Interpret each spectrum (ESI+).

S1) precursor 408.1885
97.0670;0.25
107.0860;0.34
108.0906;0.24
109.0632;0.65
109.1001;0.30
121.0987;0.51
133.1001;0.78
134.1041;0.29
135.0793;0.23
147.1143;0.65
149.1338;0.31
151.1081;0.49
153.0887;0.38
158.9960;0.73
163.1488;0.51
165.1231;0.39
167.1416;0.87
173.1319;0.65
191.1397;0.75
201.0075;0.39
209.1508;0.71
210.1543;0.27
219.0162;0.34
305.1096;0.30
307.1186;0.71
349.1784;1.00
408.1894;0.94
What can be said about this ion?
By mass alone: 163.1488 C12H19+, 107.0860 C8H11+. Retention 2.3 min.

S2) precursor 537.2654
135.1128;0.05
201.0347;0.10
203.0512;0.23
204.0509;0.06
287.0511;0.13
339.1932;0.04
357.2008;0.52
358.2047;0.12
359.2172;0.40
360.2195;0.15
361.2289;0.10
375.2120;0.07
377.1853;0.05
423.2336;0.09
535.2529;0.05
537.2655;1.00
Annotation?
Likely formula C26H42O10 ([M+Na]+, ion C26H42NaO10+). Retention 3.4 min.
Peak formulas, by exact mass: 537.2655 = precursor; 423.2336 = C21H36NaO7+; 375.2120 = C20H32NaO5+; 359.2172 = C20H32NaO4+; 357.2008 = C20H30NaO4+; 339.1932 = C20H28NaO3+; 203.0512 = C6H12NaO6+

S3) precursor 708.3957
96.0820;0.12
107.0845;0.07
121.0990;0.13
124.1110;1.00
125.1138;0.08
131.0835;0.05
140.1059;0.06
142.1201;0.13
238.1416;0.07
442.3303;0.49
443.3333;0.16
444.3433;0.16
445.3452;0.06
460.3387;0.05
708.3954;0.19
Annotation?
Ion formula probably C37H58NO12+. Retention 3.9 min.
Peak formulas, by exact mass: 708.3954 = precursor; 442.3303 = C28H44NO3+; 140.1059 = C8H14NO+; 124.1110 = C8H14N+; 107.0845 = C8H11+; 96.0820 = C6H10N+

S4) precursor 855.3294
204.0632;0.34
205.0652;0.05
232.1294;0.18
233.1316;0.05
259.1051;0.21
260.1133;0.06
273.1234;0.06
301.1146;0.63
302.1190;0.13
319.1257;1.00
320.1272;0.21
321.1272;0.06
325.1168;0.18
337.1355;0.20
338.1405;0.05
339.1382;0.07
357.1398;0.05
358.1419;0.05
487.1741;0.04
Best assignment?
Likely formula C41H50N4O16 ([M+H]+, ion C41H51N4O16+). Retention 2.8 min.
Peak formulas, by exact mass: 273.1234 = C15H17N2O3+; 260.1133 = C11H18NO6+; 232.1294 = C9H18N3O4+

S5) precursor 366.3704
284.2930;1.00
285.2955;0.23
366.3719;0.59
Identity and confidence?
[M+H]+ of C24H47NO; a weak lead is N-cyclohexyloctadecanamide, CCCCCCCCCCCCCCCCCC(=O)NC1CCCCC1 or something close to it. Retention 9.0 min.
Structure candidates for C24H47NO [M+H]+, most likely first: 66% N-cyclohexyloctadecanamide, CCCCCCCCCCCCCCCCCC(=O)NC1CCCCC1; 34% something else
Peak formulas, by exact mass: 366.3719 = precursor; 284.2930 = C18H38NO+ (loss of C6H10)

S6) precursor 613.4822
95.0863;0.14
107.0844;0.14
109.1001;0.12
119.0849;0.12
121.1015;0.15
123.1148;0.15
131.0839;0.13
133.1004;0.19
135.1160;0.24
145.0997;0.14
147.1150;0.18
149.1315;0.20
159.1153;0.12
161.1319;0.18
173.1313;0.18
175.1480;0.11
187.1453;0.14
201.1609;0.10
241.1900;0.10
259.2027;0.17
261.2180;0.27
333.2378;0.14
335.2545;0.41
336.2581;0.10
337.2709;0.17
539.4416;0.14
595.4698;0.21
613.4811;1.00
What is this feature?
Ion formula C39H65O5+; adduct and structure open. Retention 8.3 min.

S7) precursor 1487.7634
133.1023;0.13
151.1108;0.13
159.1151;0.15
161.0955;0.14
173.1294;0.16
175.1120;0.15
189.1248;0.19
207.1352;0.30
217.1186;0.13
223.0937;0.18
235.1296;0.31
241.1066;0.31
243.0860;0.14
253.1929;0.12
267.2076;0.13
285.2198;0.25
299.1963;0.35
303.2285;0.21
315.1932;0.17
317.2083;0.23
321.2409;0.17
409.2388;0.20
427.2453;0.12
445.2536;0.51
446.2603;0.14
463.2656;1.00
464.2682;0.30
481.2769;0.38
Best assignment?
By mass alone: 133.1023 C10H13+. Retention 3.3 min.

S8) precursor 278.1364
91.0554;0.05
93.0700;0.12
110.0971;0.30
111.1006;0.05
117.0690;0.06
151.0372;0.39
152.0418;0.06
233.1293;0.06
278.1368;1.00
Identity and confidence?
Tentatively Convolidine, COc1cc(C(=O)OC2CC3CCC(C2)N3)ccc1O (C15H19NO4, [M+H]+). Retention 2.2 min.

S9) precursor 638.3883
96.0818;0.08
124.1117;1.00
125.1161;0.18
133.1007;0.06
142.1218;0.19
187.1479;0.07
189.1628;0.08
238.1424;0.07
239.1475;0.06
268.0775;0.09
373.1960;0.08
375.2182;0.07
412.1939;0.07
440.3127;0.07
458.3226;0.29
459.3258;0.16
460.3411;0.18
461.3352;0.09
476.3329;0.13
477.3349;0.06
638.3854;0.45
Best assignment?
Tentative formulas, best first: C34H56NO10+ 0.14. Losses from the precursor: C6H10O5 to 476.3329, C6H12O6 to 458.3226. By mass alone: 124.1117 C8H14N+, 96.0818 C6H10N+. Retention 3.2 min.

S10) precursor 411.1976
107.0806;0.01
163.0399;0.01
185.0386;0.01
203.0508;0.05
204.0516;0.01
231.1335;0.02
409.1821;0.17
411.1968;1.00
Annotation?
Ion formula probably C19H32NaO8+. This scan alone may not settle the call. Retention 2.3 min.

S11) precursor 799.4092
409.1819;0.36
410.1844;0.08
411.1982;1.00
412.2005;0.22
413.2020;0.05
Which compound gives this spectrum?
Ion formula probably C38H64NaO16+. Retention 2.3 min.

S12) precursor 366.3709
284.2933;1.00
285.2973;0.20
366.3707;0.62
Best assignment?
[M+H]+ of C24H47NO; a weak lead is N-cyclohexyloctadecanamide, CCCCCCCCCCCCCCCCCC(=O)NC1CCCCC1 or something close to it. Retention 8.9 min.
Structure candidates for C24H47NO [M+H]+, most likely first: 66% N-cyclohexyloctadecanamide, CCCCCCCCCCCCCCCCCC(=O)NC1CCCCC1; 34% something else
Peak formulas, by exact mass: 366.3707 = precursor; 284.2933 = C18H38NO+ (loss of C6H10)

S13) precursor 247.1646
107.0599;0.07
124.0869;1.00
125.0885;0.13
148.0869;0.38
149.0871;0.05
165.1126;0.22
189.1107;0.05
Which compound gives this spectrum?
Ion formula probably C12H19N6+. Retention 9.1 min.
Peak formulas, by exact mass: 165.1126 = C8H13N4+ (loss of C4H6N2); 148.0869 = C8H10N3+ (loss of C4H9N3); 124.0869 = C6H10N3+; 107.0599 = C6H7N2+

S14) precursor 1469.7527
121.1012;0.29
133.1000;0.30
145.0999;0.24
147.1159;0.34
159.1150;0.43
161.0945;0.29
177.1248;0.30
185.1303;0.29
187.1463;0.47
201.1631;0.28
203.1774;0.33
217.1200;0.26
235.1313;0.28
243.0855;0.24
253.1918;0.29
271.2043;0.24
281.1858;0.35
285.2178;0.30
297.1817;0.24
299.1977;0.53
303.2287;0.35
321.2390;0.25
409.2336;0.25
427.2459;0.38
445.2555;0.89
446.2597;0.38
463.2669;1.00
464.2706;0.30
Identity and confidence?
By mass alone: 121.1012 C9H13+. Retention 3.5 min.

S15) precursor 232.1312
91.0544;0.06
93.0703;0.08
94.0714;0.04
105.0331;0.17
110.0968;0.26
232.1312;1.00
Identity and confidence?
[M+H]+ of C14H17NO2, probably [(1R,5S)-8-azabicyclo[3.2.1]octan-3-yl] benzoate, O=C(OC1CC2CCC(C1)N2)c1ccccc1. Likely class: Benzene and substituted derivatives. Retention 2.8 min.
Structure candidates for C14H17NO2 [M+H]+, most likely first: 70% [(1R,5S)-8-azabicyclo[3.2.1]octan-3-yl] benzoate, O=C(OC1CC2CCC(C1)N2)c1ccccc1; 30% something else
Peak formulas, by exact mass: 232.1312 = precursor; 110.0968 = C7H12N+ from *C1CC2CCC(C1)N2; 105.0331 = C7H5O+ benzoyl; 93.0703 = C7H9+; 91.0544 = C7H7+

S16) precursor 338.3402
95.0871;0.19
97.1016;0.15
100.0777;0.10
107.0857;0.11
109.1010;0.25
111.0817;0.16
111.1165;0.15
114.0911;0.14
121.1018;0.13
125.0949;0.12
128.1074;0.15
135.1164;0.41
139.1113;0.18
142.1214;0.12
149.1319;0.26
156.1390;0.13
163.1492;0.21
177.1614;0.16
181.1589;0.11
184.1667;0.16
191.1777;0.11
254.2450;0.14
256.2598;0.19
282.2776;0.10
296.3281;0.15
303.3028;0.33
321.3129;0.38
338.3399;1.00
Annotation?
A weak lead: FA 22:1 amide, C22H43NO, [M+H]+. Retention 8.6 min.
Peak formulas, by exact mass: 338.3399 = precursor; 321.3129 = C22H41O+ (loss of NH3); 303.3028 = C22H39+ (loss of H2O + NH3); 282.2776 = C18H36NO+ (loss of C4H8); 181.1589 = C12H21O+; 163.1492 = C12H19+; 156.1390 = C9H18NO+; 149.1319 = C11H17+; 142.1214 = C8H16NO+; 139.1113 = C9H15O+; 135.1164 = C10H15+; 128.1074 = C7H14NO+; 125.0949 = C8H13O+; 121.1018 = C9H13+; 114.0911 = C6H12NO+; 111.1165 = C8H15+; 111.0817 = C7H11O+; 109.1010 = C8H13+; 107.0857 = C8H11+; 97.1016 = C7H13+

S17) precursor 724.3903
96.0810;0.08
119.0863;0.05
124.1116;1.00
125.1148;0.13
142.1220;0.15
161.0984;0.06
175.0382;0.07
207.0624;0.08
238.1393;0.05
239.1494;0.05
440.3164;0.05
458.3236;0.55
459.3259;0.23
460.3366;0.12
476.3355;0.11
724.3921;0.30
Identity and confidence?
Ion formula probably C37H58NO13+. Retention 3.3 min.
Peak formulas, by exact mass: 724.3921 = precursor; 476.3355 = C28H46NO5+; 440.3164 = C28H42NO3+; 239.1494 = C10H23O6+; 175.0382 = C10H7O3+; 142.1220 = C8H16NO+; 124.1116 = C8H14N+; 119.0863 = C9H11+; 96.0810 = C6H10N+

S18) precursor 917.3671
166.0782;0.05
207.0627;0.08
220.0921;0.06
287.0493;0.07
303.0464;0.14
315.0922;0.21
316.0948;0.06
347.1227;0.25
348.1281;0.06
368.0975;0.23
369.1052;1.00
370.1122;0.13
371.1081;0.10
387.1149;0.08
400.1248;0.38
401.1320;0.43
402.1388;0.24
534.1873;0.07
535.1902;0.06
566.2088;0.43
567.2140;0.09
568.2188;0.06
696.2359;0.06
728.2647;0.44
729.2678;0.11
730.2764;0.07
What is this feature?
Ion formula probably C42H61O22+. This ion alone may not settle the call. Retention 3.0 min.
Peak formulas, by exact mass: 535.1902 = C19H35O17+; 369.1052 = C13H21O12+; 315.0922 = C10H19O11+

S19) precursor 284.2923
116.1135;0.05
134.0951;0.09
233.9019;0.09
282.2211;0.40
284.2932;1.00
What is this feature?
Ion formula probably C18H38NO+. Retention 7.6 min.

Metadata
Organism or sample type: Capsicum annuum
Instrument: maXis
Preparation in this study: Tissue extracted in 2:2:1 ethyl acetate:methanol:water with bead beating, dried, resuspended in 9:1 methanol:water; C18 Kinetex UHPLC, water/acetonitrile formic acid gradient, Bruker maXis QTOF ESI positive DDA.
Method: maXis QTOF, C18, positive mode
Material: leaf
Dataset: 3D Nightshade MaXis
Accession: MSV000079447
